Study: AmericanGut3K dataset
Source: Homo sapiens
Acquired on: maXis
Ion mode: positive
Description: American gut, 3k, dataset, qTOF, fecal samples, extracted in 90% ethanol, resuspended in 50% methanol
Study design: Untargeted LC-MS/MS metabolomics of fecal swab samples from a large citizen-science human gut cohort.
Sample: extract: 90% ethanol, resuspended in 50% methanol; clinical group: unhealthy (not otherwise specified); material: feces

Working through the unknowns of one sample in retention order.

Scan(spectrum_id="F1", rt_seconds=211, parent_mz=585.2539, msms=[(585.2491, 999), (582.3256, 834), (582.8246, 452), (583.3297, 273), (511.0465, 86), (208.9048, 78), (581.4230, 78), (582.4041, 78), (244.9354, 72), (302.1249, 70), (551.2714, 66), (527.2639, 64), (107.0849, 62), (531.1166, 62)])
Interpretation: Fragments with one fitting formula: 107.0849 C8H11+. No confident formula. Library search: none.

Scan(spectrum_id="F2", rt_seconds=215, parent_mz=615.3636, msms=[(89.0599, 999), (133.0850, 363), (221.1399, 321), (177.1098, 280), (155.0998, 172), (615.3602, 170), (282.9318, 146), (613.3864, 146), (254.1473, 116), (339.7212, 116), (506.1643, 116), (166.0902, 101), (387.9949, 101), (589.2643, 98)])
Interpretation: Fragments with one fitting formula: 89.0599 C4H9O2+. Possible markers: 89.0599 (polyethylene glycol unit). No confident formula. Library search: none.

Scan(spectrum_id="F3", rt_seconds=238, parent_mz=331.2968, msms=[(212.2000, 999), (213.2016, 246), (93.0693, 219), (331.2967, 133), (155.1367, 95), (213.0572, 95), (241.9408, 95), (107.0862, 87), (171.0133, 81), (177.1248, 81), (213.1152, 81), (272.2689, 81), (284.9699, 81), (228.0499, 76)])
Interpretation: Tentative composition C18H39N2O3+. A better scan would help confirm this. Confidence 0.55.
Peak formulas, by exact mass: 331.2967 C18H39N2O3+ (precursor); 212.2000 C13H26NO+; 107.0862 C8H11+; 93.0693 C7H9+
Ranked candidates for C18H39N2O3 [M]+: CCCCCCCCCC(=O)NCCC[N+](C)(C)CC(O)CO: 0.23; other: 0.77

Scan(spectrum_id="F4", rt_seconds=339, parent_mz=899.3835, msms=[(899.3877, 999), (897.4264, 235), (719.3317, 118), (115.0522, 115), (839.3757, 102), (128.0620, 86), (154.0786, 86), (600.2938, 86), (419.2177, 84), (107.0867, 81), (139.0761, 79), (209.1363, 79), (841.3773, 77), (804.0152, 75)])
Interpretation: Tentative composition C41H64NaO20+. A better scan would help confirm this.

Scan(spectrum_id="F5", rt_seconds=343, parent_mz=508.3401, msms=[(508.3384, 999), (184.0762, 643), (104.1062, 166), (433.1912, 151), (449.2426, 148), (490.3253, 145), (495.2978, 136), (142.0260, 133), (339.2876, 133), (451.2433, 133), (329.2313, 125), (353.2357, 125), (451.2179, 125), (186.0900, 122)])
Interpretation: Tentatively the lipid LPC 17:1 (C25H50NO7P, [M+H]+).

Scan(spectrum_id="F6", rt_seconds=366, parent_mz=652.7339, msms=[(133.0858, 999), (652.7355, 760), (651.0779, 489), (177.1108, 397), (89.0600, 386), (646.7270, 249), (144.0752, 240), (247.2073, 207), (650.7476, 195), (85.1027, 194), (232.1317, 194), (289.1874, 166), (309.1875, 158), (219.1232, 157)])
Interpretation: Fragments with one fitting formula: 89.0600 C4H9O2+. Possible markers: 89.0600 (polyethylene glycol unit). No confident formula. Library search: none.

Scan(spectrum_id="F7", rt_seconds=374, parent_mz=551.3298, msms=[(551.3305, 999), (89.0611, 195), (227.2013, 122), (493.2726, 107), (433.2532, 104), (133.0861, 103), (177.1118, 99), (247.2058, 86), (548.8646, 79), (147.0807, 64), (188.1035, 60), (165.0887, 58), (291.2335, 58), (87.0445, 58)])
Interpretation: Fragments with one fitting formula: 133.0861 C6H13O3+, 87.0445 C4H7O2+. Possible markers: 133.0861 (polyethylene glycol unit). No confident formula. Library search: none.

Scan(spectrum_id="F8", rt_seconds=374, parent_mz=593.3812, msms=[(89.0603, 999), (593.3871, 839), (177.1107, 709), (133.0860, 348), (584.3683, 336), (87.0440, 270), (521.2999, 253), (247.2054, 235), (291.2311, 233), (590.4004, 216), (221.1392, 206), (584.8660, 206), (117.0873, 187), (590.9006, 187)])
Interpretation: Fragments with one fitting formula: 133.0860 C6H13O3+, 89.0603 C4H9O2+, 87.0440 C4H7O2+. Possible markers: 133.0860 (polyethylene glycol unit), 89.0603 (polyethylene glycol unit). No confident formula. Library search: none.

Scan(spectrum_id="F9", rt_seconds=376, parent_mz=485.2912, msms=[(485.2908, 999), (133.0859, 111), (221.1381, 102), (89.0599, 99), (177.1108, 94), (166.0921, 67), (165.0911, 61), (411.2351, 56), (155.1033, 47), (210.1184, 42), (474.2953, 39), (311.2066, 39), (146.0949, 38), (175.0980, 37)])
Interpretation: Fragments with one fitting formula: 133.0859 C6H13O3+, 89.0599 C4H9O2+. Possible markers: 133.0859 (polyethylene glycol unit), 89.0599 (polyethylene glycol unit). No confident formula. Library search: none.

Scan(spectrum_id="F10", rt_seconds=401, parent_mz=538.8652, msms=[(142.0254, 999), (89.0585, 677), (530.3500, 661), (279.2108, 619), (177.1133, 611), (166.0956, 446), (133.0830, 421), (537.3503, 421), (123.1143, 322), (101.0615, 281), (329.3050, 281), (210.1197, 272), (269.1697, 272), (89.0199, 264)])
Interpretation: Fragments with one fitting formula: 89.0585 C4H9O2+. Possible markers: 89.0585 (polyethylene glycol unit). No confident formula. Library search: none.

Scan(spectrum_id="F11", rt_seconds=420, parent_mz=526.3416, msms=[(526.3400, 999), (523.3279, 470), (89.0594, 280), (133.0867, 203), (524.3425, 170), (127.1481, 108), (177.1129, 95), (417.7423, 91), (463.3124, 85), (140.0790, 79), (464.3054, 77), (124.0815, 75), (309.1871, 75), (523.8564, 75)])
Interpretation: Fragments with one fitting formula: 127.1481 C9H19+, 89.0594 C4H9O2+. Possible markers: 89.0594 (polyethylene glycol unit). No confident formula. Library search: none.

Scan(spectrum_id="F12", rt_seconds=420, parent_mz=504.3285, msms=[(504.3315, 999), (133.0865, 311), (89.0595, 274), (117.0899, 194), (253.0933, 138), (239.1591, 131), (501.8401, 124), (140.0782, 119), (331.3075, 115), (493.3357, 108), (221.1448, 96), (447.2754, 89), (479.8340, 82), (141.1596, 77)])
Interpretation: Fragments with one fitting formula: 133.0865 C6H13O3+, 89.0595 C4H9O2+. Possible markers: 133.0865 (polyethylene glycol unit), 89.0595 (polyethylene glycol unit). No confident formula. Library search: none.

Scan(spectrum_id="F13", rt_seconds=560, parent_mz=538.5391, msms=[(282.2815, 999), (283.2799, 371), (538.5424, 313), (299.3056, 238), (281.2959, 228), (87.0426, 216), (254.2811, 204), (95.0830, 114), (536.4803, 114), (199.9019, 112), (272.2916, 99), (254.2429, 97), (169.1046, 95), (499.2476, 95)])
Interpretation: Tentative composition C34H69N2O2+. What was isolated is the M+1 isotope of that ion.

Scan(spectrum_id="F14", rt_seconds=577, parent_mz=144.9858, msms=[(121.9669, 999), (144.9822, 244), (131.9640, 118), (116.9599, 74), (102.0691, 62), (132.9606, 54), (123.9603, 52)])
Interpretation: Tentative composition C5H2N2NaS+. Some main peaks are unassigned, so the spectrum may be mixed.

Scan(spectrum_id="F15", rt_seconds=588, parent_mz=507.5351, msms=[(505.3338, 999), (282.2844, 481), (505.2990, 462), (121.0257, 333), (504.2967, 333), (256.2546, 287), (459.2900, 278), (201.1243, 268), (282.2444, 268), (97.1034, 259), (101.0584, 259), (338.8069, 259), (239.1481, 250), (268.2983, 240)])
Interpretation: No confident formula. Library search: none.
